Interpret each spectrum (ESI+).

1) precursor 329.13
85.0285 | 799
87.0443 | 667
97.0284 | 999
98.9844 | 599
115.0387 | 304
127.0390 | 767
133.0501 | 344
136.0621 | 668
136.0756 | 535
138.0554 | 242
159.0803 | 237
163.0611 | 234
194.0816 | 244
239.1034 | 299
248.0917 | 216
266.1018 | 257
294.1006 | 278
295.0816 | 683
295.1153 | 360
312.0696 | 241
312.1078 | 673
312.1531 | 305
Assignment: Fragments with one fitting formula: 87.0443 C4H7O2+, 85.0285 C4H5O2+. Elutes at 50 s.

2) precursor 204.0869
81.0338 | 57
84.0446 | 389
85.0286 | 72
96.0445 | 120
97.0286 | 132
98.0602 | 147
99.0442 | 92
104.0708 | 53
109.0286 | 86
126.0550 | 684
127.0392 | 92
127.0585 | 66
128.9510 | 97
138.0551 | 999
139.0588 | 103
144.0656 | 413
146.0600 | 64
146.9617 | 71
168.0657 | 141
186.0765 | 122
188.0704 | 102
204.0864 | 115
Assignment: Fragments with one fitting formula: 144.0656 C6H10NO3+, 104.0708 C4H10NO2+, 85.0286 C4H5O2+, 84.0446 C4H6NO+. Possible markers: 84.0446 (glutamate or glutamine fragment). Elutes at 54 s.

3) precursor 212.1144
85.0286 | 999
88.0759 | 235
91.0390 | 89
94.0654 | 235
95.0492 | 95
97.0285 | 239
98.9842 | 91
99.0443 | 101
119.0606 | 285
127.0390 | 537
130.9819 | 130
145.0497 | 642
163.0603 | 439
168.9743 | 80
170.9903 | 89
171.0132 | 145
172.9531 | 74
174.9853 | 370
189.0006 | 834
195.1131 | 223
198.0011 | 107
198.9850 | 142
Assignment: Fragments with one fitting formula: 94.0654 C6H8N+, 91.0390 C3H7O3+, 88.0759 C4H10NO+. Elutes at 52 s.

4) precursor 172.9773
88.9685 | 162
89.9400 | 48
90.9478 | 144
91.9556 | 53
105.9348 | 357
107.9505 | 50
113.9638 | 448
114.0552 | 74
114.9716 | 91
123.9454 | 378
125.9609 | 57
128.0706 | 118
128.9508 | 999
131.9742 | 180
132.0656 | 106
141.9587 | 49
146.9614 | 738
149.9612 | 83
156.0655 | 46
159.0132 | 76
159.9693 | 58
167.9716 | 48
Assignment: Reads as inorganic or metal-containing ion. Estimated probability 0.80. Elutes at 51 s.

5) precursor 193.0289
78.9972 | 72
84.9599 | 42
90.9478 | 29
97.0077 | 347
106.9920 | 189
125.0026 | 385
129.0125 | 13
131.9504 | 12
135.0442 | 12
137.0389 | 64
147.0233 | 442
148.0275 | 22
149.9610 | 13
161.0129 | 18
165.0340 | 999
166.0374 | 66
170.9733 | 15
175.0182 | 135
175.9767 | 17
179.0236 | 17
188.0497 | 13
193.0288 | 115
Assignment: Unknown. Elutes at 52 s.

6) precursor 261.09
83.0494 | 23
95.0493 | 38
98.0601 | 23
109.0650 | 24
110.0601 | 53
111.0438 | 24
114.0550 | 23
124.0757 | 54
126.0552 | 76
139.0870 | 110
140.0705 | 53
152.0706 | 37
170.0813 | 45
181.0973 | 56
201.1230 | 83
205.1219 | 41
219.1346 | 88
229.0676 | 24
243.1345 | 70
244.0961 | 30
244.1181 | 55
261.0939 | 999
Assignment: Fragments with one fitting formula: 114.0550 C5H8NO2+. Elutes at 55 s.

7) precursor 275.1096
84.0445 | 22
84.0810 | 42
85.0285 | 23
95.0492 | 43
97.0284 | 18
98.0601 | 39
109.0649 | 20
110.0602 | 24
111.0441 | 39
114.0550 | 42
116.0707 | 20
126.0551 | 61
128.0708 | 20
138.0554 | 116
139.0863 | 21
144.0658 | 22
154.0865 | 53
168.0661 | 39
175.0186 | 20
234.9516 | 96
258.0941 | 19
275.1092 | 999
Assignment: Fragments with one fitting formula: 144.0658 C6H10NO3+, 116.0707 C5H10NO2+, 114.0550 C5H8NO2+, 85.0285 C4H5O2+, 84.0810 C5H10N+, 84.0445 C4H6NO+. Possible markers: 84.0810 (lysine or pipecolate immonium), 84.0445 (glutamate or glutamine fragment). Elutes at 55 s.

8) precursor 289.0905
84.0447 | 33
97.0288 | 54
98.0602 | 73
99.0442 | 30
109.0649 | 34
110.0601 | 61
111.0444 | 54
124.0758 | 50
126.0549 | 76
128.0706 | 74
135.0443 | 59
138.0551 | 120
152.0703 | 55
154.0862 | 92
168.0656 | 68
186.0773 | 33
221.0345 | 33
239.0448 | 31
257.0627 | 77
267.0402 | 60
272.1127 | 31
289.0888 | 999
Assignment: Fragments with one fitting formula: 84.0447 C4H6NO+. Possible markers: 84.0447 (glutamate or glutamine fragment). Elutes at 54 s.

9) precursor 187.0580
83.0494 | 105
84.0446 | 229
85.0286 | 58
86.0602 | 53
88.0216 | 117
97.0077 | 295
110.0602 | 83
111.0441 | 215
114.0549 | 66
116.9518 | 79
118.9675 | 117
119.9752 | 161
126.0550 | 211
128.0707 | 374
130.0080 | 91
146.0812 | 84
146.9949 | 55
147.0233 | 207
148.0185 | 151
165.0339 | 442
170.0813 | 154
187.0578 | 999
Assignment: Fragments with one fitting formula: 114.0549 C5H8NO2+, 84.0446 C4H6NO+. Possible markers: 84.0446 (glutamate or glutamine fragment). Elutes at 51 s.

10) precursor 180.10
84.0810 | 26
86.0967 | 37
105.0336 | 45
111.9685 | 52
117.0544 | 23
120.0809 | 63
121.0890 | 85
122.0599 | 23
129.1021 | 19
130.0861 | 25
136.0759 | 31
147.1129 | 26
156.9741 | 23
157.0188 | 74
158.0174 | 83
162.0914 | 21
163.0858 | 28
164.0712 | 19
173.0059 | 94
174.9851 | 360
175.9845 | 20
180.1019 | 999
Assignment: Fragments with one fitting formula: 86.0967 C5H12N+, 84.0810 C5H10N+. Elutes at 55 s.

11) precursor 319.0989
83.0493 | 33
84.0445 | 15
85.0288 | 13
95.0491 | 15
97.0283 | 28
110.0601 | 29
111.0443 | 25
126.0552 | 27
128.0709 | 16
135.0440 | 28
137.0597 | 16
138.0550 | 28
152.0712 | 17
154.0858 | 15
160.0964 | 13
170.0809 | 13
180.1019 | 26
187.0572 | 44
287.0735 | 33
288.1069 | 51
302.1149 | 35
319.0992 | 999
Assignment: Fragments with one fitting formula: 85.0288 C4H5O2+, 84.0445 C4H6NO+. Possible markers: 84.0445 (glutamate or glutamine fragment). Elutes at 53 s.

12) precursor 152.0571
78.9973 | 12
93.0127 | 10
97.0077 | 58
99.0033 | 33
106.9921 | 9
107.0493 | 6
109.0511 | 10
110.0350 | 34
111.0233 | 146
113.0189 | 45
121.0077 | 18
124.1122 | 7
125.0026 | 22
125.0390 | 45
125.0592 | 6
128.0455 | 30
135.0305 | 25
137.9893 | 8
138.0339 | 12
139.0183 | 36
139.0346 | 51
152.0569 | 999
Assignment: No annotation. Elutes at 50 s.

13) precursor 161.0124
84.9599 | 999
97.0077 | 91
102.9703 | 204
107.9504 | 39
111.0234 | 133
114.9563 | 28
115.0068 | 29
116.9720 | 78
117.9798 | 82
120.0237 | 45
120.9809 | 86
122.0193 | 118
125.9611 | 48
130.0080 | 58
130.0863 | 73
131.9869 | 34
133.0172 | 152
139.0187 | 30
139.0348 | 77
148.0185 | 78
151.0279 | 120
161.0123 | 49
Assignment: Reads as calcium adduct ion (CaC4H9O4+). This scan alone may not settle the call. Estimated probability 0.76. Elutes at 52 s.

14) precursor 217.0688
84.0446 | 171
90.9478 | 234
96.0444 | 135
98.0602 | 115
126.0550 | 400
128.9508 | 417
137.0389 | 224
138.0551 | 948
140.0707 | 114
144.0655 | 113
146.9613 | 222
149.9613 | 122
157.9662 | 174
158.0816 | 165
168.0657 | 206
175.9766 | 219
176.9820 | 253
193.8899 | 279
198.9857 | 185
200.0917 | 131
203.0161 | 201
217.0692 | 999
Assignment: Fragments with one fitting formula: 144.0655 C6H10NO3+, 84.0446 C4H6NO+. Possible markers: 84.0446 (glutamate or glutamine fragment). Elutes at 51 s.

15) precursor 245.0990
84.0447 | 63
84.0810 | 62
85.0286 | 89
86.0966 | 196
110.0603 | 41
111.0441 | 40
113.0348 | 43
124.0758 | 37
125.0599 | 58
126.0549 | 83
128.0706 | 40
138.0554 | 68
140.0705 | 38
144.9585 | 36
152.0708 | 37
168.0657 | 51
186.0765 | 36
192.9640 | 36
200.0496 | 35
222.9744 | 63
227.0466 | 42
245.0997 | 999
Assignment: Fragments with one fitting formula: 86.0966 C5H12N+, 84.0810 C5H10N+, 84.0447 C4H6NO+. Possible markers: 86.0966 (leucine or isoleucine immonium), 84.0810 (lysine or pipecolate immonium), 84.0447 (glutamate or glutamine fragment). Elutes at 54 s.

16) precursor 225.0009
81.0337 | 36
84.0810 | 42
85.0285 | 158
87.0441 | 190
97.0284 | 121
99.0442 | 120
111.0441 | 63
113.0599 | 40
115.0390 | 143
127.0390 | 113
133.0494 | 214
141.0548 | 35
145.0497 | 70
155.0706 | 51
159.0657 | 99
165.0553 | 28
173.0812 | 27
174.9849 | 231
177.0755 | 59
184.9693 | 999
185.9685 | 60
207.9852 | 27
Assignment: Fragments with one fitting formula: 85.0285 C4H5O2+. Elutes at 52 s.

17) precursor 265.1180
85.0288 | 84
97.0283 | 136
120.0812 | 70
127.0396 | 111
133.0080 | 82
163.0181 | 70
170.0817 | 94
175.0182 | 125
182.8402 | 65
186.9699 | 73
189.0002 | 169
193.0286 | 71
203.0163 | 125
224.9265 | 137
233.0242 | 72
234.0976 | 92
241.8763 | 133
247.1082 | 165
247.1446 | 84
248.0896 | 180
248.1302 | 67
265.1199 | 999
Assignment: Fragments with one fitting formula: 120.0812 C8H10N+, 85.0288 C4H5O2+. Possible markers: 120.0812 (phenylalanine immonium). Elutes at 49 s.

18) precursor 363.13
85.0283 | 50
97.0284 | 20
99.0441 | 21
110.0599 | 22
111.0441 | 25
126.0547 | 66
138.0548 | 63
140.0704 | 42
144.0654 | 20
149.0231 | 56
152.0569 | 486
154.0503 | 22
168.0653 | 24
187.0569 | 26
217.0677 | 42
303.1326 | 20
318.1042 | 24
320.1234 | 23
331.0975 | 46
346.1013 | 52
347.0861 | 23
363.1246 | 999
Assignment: Fragments with one fitting formula: 85.0283 C4H5O2+. Elutes at 54 s.

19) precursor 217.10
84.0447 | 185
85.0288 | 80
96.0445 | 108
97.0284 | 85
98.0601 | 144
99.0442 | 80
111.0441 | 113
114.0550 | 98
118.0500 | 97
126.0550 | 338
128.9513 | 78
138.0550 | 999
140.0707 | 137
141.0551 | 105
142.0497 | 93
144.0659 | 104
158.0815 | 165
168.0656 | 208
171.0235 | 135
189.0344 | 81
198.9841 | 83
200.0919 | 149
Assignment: Fragments with one fitting formula: 114.0550 C5H8NO2+, 85.0288 C4H5O2+, 84.0447 C4H6NO+. Possible markers: 84.0447 (glutamate or glutamine fragment). Elutes at 55 s.

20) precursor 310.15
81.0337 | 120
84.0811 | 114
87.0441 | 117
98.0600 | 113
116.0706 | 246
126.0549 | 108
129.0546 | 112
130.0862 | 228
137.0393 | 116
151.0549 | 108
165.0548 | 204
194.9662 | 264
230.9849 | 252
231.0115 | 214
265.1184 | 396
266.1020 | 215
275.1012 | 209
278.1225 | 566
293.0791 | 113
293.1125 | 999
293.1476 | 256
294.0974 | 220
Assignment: Reads as metal adduct ion. Estimated probability 0.54. Elutes at 49 s.

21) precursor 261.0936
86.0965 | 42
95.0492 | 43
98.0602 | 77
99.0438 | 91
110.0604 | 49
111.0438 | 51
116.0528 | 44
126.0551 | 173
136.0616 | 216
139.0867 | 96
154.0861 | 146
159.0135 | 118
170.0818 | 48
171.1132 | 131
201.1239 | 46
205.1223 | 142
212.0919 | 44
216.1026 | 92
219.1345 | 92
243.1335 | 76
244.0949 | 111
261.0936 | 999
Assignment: Fragments with one fitting formula: 86.0965 C5H12N+. Possible markers: 86.0965 (leucine or isoleucine immonium). Elutes at 49 s.

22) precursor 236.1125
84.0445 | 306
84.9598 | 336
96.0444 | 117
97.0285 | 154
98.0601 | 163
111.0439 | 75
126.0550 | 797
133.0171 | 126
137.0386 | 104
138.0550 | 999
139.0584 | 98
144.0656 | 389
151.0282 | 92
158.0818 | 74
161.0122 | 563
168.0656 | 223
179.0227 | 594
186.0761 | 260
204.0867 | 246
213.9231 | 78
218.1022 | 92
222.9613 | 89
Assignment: Fragments with one fitting formula: 144.0656 C6H10NO3+, 84.0445 C4H6NO+. Possible markers: 84.0445 (glutamate or glutamine fragment). Elutes at 52 s.

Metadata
Source given for the study: environmental samples
Acquired on: Q Exactive
Preparation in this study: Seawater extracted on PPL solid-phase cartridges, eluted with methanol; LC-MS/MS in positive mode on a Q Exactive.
Method: positive mode
Material: seawater dissolved organic matter
Extract: PPL solid-phase extraction
Dataset: Marine DOM Hawaii K-Bay Survey
